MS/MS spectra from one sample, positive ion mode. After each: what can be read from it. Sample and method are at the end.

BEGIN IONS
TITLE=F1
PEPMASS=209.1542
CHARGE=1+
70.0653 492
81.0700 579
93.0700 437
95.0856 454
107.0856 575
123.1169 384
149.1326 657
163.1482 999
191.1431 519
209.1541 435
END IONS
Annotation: Losses from the precursor: H2O to 191.1431, CH2O2 to 163.1482, C2H4O2 to 149.1326. Low-mass fragments fit 163.1482 C12H19+, 149.1326 C11H17+, 123.1169 C9H15+, 107.0856 C8H11+, 95.0856 C7H11+, 93.0700 C7H9+, 81.0700 C6H9+. tR 4.6 min.

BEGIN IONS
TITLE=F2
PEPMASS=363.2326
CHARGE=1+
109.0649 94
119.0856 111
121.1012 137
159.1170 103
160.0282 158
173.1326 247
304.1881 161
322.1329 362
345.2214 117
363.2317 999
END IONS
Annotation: Tentative composition C25H31O2+. This ion alone may not settle the call. Confidence 0.69. tR 4.5 min.
Fragment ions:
m/z 109.0649 C7H9O+
m/z 119.0856 C9H11+
m/z 121.1012 C9H13+
m/z 159.1170 C12H15+
m/z 173.1326 C13H17+ loss of C12H14O2
m/z 345.2214 C25H29O+ loss of H2O
m/z 363.2317 C25H31O2+ (precursor)

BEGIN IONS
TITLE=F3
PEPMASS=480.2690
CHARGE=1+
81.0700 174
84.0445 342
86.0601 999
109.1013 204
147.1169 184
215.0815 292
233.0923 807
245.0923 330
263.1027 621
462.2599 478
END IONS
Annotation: Low-mass fragments fit 147.1169 C11H15+, 109.1013 C8H13+, 86.0601 C4H8NO+, 84.0445 C4H6NO+, 81.0700 C6H9+. Candidate ion formulas, none certain: C24H38N3O7+, score 0.28. tR 4.5 min.

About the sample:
Organism listed for the study: Alternaria
Acquired on: Q Exactive
Study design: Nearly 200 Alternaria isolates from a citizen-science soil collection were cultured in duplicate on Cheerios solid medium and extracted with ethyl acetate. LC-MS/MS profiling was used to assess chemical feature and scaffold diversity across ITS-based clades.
Extract: ethyl acetate
Method: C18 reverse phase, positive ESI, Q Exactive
Material: fungal culture extract
Time: 3 weeks
Data set: Chemical and Genetic Fungal Diversity
Repository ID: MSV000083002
